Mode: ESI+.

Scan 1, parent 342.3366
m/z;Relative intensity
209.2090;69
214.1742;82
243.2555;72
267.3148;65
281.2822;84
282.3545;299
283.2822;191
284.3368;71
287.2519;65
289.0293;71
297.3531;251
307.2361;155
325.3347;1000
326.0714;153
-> Best ion formula, uncertain: C21H44NO2+. tR 31.6 min.

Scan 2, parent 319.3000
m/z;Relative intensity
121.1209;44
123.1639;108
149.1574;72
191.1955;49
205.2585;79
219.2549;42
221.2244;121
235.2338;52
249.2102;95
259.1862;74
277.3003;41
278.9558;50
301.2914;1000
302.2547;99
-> Best ion formula, uncertain: C22H39O+. tR 31.6 min.

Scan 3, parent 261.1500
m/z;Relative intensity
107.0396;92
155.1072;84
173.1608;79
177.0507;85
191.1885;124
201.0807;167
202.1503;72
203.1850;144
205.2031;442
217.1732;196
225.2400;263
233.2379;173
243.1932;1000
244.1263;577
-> Best ion formula, uncertain: C16H21O3+. A better scan would help confirm this. Some main peaks are unassigned, so the spectrum may be mixed. tR 31.7 min.

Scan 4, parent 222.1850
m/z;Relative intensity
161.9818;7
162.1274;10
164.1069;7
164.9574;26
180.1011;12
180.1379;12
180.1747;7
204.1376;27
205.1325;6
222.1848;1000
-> Best ion formula, uncertain: C14H24NO+. tR 31.8 min.

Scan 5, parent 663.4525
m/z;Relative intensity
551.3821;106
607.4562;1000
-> Ion formula C42H64O4P+; adduct and structure open. A better scan would help confirm this. Some main peaks are unassigned, so the spectrum may be mixed. tR 31.8 min.

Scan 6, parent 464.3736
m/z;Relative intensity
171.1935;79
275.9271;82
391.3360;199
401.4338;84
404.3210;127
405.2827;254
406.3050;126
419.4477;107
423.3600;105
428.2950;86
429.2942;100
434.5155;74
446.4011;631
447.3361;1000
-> Best ion formula, uncertain: C28H50NO4+. tR 31.9 min.

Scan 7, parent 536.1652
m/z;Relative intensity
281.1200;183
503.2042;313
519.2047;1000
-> Reads as siloxane background ion. A better scan would help confirm this. Confidence 0.93. tR 31.9 min.

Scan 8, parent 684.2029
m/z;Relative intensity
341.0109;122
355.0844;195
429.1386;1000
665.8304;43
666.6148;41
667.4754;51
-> Reads as siloxane background ion. A better scan would help confirm this. Confidence 0.93. tR 32.0 min.

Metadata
Sample origin: Mus musculus; MERS coronavirus
Acquired on: LTQ Orbitrap Velos
Preparation in this study: MPLEx chloroform/methanol extraction of lung homogenate; lipid (organic) phase analysed by LC-MS/MS on an LTQ Orbitrap Velos, positive mode, HSS T3 column.
Study design: Lipidomics of lungs from hDPP4 transgenic mice infected with mouse-adapted icMERS-CoV at two doses, compared with mock-infected controls, sampled on days 2, 4 and 7. The study is part of a multi-omics compendium of host responses to viral infection.
Sample: treatment: icMERS-CoV MA1 infection, 5x10^4 pfu; time: day 7; dose: 5x10^4 pfu; method: lipidomics LC-MS/MS positive mode, LTQ Orbitrap Velos, HSS T3; material: lung; strain: C57BL/6J-hDPP4
Data set: Mouse lung lipidome response to an icMERS coronavirus MM001
Accession: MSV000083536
